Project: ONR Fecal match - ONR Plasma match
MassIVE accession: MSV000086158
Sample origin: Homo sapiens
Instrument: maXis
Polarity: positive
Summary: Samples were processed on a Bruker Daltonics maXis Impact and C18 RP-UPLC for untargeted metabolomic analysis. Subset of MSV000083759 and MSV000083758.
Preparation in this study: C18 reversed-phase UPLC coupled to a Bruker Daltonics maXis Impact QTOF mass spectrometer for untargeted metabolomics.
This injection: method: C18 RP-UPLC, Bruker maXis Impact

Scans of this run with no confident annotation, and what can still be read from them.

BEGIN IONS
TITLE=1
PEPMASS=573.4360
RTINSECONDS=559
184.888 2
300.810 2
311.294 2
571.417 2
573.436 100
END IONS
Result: Tentative composition C32H61O8+.

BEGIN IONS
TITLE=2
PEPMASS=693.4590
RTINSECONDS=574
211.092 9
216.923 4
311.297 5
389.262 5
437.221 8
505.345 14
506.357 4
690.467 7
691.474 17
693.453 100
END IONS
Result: Tentative composition C37H66NaO10+. A better scan would help confirm this.

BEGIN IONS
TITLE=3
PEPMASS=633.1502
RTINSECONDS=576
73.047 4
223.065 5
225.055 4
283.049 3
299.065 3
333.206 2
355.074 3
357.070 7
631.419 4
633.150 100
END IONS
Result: Formula: undetermined. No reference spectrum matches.

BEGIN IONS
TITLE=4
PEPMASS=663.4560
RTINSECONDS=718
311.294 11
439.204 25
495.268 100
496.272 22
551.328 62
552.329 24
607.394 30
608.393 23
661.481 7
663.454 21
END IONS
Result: [M+H]+ of C42H63O4P, probably Tris(2,4-di-tert-butylphenyl)phosphate, CC(C)(C)c1ccc(OP(=O)(Oc2ccc(C(C)(C)C)cc2C(C)(C)C)Oc2ccc(C(C)(C)C)cc2C(C)(C)C)c(C(C)(C)C)c1.
